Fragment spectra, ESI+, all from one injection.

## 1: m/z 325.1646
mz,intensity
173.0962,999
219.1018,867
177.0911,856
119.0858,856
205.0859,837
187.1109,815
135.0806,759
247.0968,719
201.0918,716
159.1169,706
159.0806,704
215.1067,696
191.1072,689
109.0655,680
Ion C17H25O6+, likely [M+H]+ of C17H24O6; structure open. Confidence 0.83. RT 5.5 min.
Assigned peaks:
  247.0968 C14H15O4+ (C3H10O2 lost)
  219.1018 C13H15O3+
  215.1067 C14H15O2+
  205.0859 C12H13O3+
  191.1072 C12H15O2+
  177.0911 C11H13O2+
  173.0962 C12H13O+
  159.1169 C12H15+
  159.0806 C11H11O+
  135.0806 C9H11O+
  119.0858 C9H11+
  109.0655 C7H9O+

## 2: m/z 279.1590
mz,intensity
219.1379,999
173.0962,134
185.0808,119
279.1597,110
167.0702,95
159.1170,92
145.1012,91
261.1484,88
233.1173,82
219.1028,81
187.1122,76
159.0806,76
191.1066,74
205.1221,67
Ion C16H23O4+, likely [M+H]+ of C16H22O4; structure open. Confidence 0.87. RT 5.2 min.
Assigned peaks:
  279.1597 C16H23O4+ precursor
  261.1484 C16H21O3+ (H2O lost)
  233.1173 C14H17O3+ (C2H6O lost)
  219.1379 C14H19O2+ (C2H4O2 lost)
  219.1028 C13H15O3+ (C3H8O lost)
  205.1221 C13H17O2+ (C3H6O2 lost)
  191.1066 C12H15O2+ (C4H8O2 lost)
  187.1122 C13H15O+ (C3H8O3 lost)
  185.0808 C9H13O4+ (C7H10 lost)
  173.0962 C12H13O+
  167.0702 C9H11O3+
  159.1170 C12H15+
  159.0806 C11H11O+
  145.1012 C11H13+

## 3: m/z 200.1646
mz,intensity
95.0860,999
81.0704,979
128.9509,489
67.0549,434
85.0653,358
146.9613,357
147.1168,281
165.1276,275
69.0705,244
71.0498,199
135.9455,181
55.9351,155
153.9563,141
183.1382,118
Ion formula probably C11H22NO2+. Confidence 0.88. RT 7.0 min.
Assigned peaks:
  183.1382 C11H19O2+ (NH3 lost)
  165.1276 C11H17O+ (H2O + NH3 lost)
  147.1168 C11H15+ (2 H2O + NH3 lost)
  95.0860 C7H11+
  85.0653 C5H9O+
  81.0704 C6H9+
  71.0498 C4H7O+
  69.0705 C5H9+
  67.0549 C5H7+

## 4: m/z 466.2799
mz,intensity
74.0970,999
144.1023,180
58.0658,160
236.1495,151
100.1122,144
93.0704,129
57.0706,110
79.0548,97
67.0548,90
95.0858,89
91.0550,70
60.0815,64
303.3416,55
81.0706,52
Ion formula probably C25H40NO7+. Confidence 0.79. RT 7.8 min.
Assigned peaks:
  236.1495 C10H22NO5+
  144.1023 C7H14NO2+
  100.1122 C6H14N+
  95.0858 C7H11+
  93.0704 C7H9+
  91.0550 C7H7+
  81.0706 C6H9+
  79.0548 C6H7+
  74.0970 C4H12N+
  67.0548 C5H7+
  60.0815 C3H10N+
  58.0658 C3H8N+
  57.0706 C4H9+

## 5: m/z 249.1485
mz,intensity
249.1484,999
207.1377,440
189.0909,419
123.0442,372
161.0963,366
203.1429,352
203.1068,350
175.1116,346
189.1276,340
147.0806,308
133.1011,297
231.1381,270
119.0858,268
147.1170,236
Ion C15H21O3+, likely [M+H]+ of C15H20O3; structure open. Confidence 0.84. RT 5.9 min.
Assigned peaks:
  249.1484 C15H21O3+ precursor
  231.1381 C15H19O2+ (H2O lost)
  207.1377 C13H19O2+ (C2H2O lost)
  203.1429 C14H19O+ (CH2O2 lost)
  203.1068 C13H15O2+ (C2H6O lost)
  189.1276 C13H17O+ (C2H4O2 lost)
  189.0909 C12H13O2+ (C3H8O lost)
  175.1116 C12H15O+ (C3H6O2 lost)
  161.0963 C11H13O+ (C4H8O2 lost)
  147.1170 C11H15+
  147.0806 C10H11O+
  133.1011 C10H13+
  123.0442 C7H7O2+
  119.0858 C9H11+

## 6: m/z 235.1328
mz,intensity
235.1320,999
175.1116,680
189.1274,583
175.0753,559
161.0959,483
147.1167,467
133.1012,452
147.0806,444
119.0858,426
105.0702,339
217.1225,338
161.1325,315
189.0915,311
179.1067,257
Neutral losses: H2O to 217.1225, CH2O2 to 189.1274, C2H4O2 to 175.1116, C2H2O3 to 161.1325. Small ions: 161.1325 C12H17+, 147.0806 C10H11O+, 133.1012 C10H13+, 119.0858 C9H11+, 105.0702 C8H9+. RT 6.5 min.

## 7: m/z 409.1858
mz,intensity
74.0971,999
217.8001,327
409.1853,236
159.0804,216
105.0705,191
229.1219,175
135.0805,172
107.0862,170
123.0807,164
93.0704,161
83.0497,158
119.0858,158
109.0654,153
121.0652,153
Ion C21H29O8+, likely [M+H]+ of C21H28O8; structure open. A better scan would help confirm this. Confidence 0.72. RT 6.3 min.
Candidates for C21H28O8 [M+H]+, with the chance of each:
  C=C(C)C(=O)OC1C(O)C2OC3C=C(C)C(O)CC3(COC(C)=O)C1(C)C21CO1, p=28%
  other, p=72%
Assigned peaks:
  409.1853 C21H29O8+ precursor
  159.0804 C11H11O+
  135.0805 C9H11O+
  123.0807 C8H11O+
  121.0652 C8H9O+
  119.0858 C9H11+
  109.0654 C7H9O+
  107.0862 C8H11+
  105.0705 C8H9+
  93.0704 C7H9+
  83.0497 C5H7O+

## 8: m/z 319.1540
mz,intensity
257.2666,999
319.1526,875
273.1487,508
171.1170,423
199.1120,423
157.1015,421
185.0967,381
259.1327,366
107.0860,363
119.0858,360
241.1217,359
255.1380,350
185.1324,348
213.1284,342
Neutral losses: CH2O2 to 273.1487, C2H4O2 to 259.1327, CH2O2 + H2O to 255.1380, C6H10O5 to 157.1015. Small ions: 171.1170 C13H15+, 157.1015 C12H13+, 119.0858 C9H11+, 107.0860 C8H11+. RT 7.0 min.

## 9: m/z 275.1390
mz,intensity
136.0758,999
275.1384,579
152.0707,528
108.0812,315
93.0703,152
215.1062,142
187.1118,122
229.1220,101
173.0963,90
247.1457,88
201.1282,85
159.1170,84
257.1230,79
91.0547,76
Ion C15H19N2O3+, likely [M+H]+ of C15H18N2O3; structure open. Confidence 0.86. RT 6.4 min.
Assigned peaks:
  275.1384 C15H19N2O3+ precursor
  247.1457 C14H19N2O2+ (CO lost)
  201.1282 C14H17O+ (CH2N2O2 lost)
  187.1118 C13H15O+ (C2H4N2O2 lost)
  173.0963 C12H13O+
  159.1170 C12H15+
  152.0707 C8H10NO2+
  136.0758 C8H10NO+
  108.0812 C7H10N+
  93.0703 C7H9+
  91.0547 C7H7+

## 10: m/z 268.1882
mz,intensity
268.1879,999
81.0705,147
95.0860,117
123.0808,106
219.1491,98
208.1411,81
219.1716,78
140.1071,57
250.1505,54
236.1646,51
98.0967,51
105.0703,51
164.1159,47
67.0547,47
Small ions: 98.0967 C6H12N+, 67.0547 C5H7+. RT 6.9 min.

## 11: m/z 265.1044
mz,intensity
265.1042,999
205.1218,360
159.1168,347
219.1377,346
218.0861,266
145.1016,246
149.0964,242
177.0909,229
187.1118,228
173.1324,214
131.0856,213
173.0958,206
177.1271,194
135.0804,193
Ion C12H18NaO5+, likely [M+Na]+ of C12H18O5; structure open. Confidence 0.85. RT 7.8 min.
Assigned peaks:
  265.1042 C12H18NaO5+ precursor
  177.0909 C11H13O2+ (CH5NaO3 lost)
  173.0958 C12H13O+ (H5NaO4 lost)
  149.0964 C10H13O+
  145.1016 C11H13+
  135.0804 C9H11O+
  131.0856 C10H11+

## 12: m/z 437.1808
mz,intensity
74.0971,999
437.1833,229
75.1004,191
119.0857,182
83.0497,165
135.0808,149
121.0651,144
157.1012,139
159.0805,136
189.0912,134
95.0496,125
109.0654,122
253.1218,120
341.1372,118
Ion formula probably C22H29O9+. This ion alone may not settle the call. Confidence 0.57. RT 5.5 min.
Assigned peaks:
  437.1833 C22H29O9+ precursor
  189.0912 C12H13O2+
  159.0805 C11H11O+
  157.1012 C12H13+
  135.0808 C9H11O+
  121.0651 C8H9O+
  119.0857 C9H11+
  109.0654 C7H9O+
  95.0496 C6H7O+
  83.0497 C5H7O+

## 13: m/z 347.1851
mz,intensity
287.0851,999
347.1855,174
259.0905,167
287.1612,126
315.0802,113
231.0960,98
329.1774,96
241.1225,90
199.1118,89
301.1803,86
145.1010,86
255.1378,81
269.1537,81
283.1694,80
Composition C20H27O5+; not identified further. Much of the strong signal is not assigned to this ion. RT 6.5 min.

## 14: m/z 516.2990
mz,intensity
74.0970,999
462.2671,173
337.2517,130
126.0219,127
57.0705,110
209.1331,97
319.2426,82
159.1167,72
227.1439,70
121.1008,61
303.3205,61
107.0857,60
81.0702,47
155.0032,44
Ion C26H46NO7S+, likely [M+H]+ of C26H45NO7S; structure open. Class: Steroids and steroid derivatives. Confidence 0.79. RT 7.7 min.
Candidates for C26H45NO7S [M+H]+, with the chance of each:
  taurohyocholic acid, CC(CCC(=O)NCCS(=O)(=O)O)C1CCC2C3C(O)C(O)C4CC(O)CCC4(C)C3CCC12C, p=10%
  CC(CCC(=O)NCCS(=O)(=O)O)C1CCC2C3(O)CCC4CC(O)CCC4(C)C3CC(O)C12C, p=6%
  CC(CCC(=O)NCCS(=O)(=O)O)C1CCC2C3CC(O)C4CC(O)CCC4(C)C3CC(O)C12C, p=6%
  other, p=78%
Assigned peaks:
  319.2426 C24H31+
  227.1439 C16H19O+
  209.1331 C16H17+
  159.1167 C12H15+
  126.0219 C2H8NO3S+
  121.1008 C9H13+
  107.0857 C8H11+
  81.0702 C6H9+
  74.0970 C4H12N+
  57.0705 C4H9+

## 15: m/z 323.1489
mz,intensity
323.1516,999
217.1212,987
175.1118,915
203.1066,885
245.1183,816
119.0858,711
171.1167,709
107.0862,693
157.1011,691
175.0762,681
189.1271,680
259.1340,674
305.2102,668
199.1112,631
Ion C17H23O6+, likely [M+H]+ of C17H22O6; structure open. Confidence 0.91. RT 5.8 min.
Assigned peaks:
  323.1516 C17H23O6+ precursor
  259.1340 C16H19O3+ (CH2O2 + H2O lost)
  245.1183 C15H17O3+ (C2H6O3 lost)
  203.1066 C13H15O2+
  189.1271 C13H17O+
  175.1118 C12H15O+
  175.0762 C11H11O2+
  171.1167 C13H15+
  157.1011 C12H13+
  119.0858 C9H11+
  107.0862 C8H11+

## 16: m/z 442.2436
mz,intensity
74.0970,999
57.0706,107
Ion formula probably C22H36NO8+. Confidence 0.77. RT 5.9 min.
Assigned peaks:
  57.0706 C4H9+

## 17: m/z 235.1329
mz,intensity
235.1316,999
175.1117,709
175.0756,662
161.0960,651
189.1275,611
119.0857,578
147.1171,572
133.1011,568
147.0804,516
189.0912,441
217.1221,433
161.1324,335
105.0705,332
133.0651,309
Neutral losses: H2O to 217.1221, CH2O2 to 189.1275, C2H6O to 189.0912, C2H4O2 to 175.1117. Small ions: 147.1171 C11H15+, 133.1011 C10H13+, 119.0857 C9H11+, 105.0705 C8H9+. RT 5.8 min.

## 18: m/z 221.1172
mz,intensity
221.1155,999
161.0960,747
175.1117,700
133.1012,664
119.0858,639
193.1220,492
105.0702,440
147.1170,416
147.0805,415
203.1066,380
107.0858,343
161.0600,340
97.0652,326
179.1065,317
Neutral losses: CO to 193.1220, CH2O2 to 175.1117, C2H4O2 to 161.0960, C2H2O3 to 147.1170. Small ions: 147.1170 C11H15+, 147.0805 C10H11O+, 133.1012 C10H13+, 119.0858 C9H11+, 107.0858 C8H11+, 105.0702 C8H9+, 97.0652 C6H9O+. RT 5.4 min.

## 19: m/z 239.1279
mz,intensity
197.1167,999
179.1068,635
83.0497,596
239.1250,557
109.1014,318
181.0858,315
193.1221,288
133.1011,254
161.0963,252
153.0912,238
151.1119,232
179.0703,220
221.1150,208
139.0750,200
Neutral losses: CH2O2 to 193.1221, C2H4O2 to 179.1068. Small ions: 161.0963 C11H13O+, 151.1119 C10H15O+, 133.1011 C10H13+, 109.1014 C8H13+, 83.0497 C5H7O+. RT 6.8 min.

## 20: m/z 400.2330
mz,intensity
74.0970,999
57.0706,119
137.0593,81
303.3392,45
Ion formula probably C20H34NO7+. Confidence 0.80. RT 6.5 min.
Assigned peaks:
  137.0593 C8H9O2+
  57.0706 C4H9+

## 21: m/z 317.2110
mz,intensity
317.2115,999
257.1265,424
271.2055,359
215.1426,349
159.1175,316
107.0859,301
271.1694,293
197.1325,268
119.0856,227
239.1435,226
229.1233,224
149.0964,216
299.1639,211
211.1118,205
Composition C20H29O3+; not identified further. Confidence 0.99. RT 7.8 min.
Assigned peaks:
  317.2115 C20H29O3+ precursor
  271.2055 C19H27O+ (CH2O2 lost)
  271.1694 C18H23O2+ (C2H6O lost)
  239.1435 C17H19O+ (C3H10O2 lost)
  229.1233 C15H17O2+ (C5H12O lost)
  197.1325 C15H17+
  159.1175 C12H15+
  149.0964 C10H13O+
  119.0856 C9H11+
  107.0859 C8H11+

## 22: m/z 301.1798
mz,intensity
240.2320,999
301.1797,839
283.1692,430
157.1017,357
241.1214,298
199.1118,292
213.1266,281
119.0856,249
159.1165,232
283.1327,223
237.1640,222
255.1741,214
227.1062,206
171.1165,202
Composition C19H25O3+; not identified further. Confidence 1.00. RT 7.9 min.
Assigned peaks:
  301.1797 C19H25O3+ precursor
  283.1692 C19H23O2+ (H2O lost)
  237.1640 C18H21+ (CH2O2 + H2O lost)
  199.1118 C14H15O+
  171.1165 C13H15+
  159.1165 C12H15+
  157.1017 C12H13+
  119.0856 C9H11+

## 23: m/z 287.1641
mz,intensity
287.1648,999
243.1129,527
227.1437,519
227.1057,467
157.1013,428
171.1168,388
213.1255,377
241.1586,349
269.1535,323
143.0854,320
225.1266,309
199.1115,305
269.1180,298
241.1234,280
Composition C18H23O3+; not identified further. Confidence 1.00. RT 7.0 min.
Assigned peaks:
  287.1648 C18H23O3+ precursor
  269.1535 C18H21O2+ (H2O lost)
  241.1586 C17H21O+ (CH2O2 lost)
  241.1234 C16H17O2+ (C2H6O lost)
  227.1437 C16H19O+ (C2H4O2 lost)
  199.1115 C14H15O+ (C4H8O2 lost)
  171.1168 C13H15+
  157.1013 C12H13+
  143.0854 C11H11+

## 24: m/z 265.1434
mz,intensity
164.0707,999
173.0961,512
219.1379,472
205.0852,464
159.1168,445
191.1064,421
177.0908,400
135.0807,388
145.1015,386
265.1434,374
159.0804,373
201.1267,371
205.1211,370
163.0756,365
Composition C15H21O4+; not identified further. Confidence 1.00. RT 5.1 min.
Assigned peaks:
  265.1434 C15H21O4+ precursor
  219.1379 C14H19O2+ (CH2O2 lost)
  191.1064 C12H15O2+ (C3H6O2 lost)
  177.0908 C11H13O2+ (C4H8O2 lost)
  173.0961 C12H13O+ (C3H8O3 lost)
  163.0756 C10H11O2+
  159.1168 C12H15+
  159.0804 C11H11O+
  145.1015 C11H13+
  135.0807 C9H11O+

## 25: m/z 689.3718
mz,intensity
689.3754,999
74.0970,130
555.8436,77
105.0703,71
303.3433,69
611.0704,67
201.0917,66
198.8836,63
Composition C32H58NaO14+; not identified further. This ion alone may not settle the call. RT 6.6 min.

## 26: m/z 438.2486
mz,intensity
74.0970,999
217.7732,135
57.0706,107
Formula candidates: C23H36NO7+, score 0.57. Small ions: 74.0970 C4H12N+. RT 7.6 min.

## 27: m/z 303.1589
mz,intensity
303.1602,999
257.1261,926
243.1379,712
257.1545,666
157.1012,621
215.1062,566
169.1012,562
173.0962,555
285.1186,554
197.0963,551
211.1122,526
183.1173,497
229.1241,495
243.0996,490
Composition C18H23O4+; not identified further. Confidence 1.00. RT 5.2 min.
Assigned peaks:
  303.1602 C18H23O4+ precursor
  257.1545 C17H21O2+ (CH2O2 lost)
  243.1379 C16H19O2+ (C2H4O2 lost)
  211.1122 C15H15O+ (C3H8O3 lost)
  197.0963 C14H13O+
  183.1173 C14H15+
  173.0962 C12H13O+
  169.1012 C13H13+
  157.1012 C12H13+

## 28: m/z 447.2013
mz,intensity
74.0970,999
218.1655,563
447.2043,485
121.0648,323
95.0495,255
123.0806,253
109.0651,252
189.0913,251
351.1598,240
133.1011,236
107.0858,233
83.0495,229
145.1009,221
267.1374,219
Ion formula probably C24H31O8+. Confidence 0.83. RT 6.3 min.
Candidates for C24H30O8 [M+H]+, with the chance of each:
  Methyl pseudolarate B, COC(=O)C(C)=CC=CC1(C)OC(=O)C23CC=C(C(=O)OC)CCC2(OC(C)=O)C1CC3, p=14%
  other, p=86%
Assigned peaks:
  447.2043 C24H31O8+ precursor
  351.1598 C22H23O4+ (C2H8O4 lost)
  189.0913 C12H13O2+
  145.1009 C11H13+
  133.1011 C10H13+
  123.0806 C8H11O+
  121.0648 C8H9O+
  109.0651 C7H9O+
  107.0858 C8H11+
  95.0495 C6H7O+
  83.0495 C5H7O+

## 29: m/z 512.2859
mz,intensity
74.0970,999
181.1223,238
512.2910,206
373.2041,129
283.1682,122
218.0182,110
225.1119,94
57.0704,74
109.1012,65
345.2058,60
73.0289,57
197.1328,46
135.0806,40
Small ions: 109.1012 C8H13+, 74.0970 C4H12N+, 73.0289 C3H5O2+, 57.0704 C4H9+. RT 6.9 min.

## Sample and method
Source given for the study: environmental samples
Instrument: Q Exactive HF
Preparation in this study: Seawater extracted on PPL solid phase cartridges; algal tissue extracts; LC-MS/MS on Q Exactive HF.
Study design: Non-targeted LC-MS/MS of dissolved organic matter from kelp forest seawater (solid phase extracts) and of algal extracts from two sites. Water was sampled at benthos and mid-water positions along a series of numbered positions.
Extract: PPL solid phase extraction
Water position: Mid_water
Setting: kelp forest site 2
Material: seawater dissolved organic matter
Data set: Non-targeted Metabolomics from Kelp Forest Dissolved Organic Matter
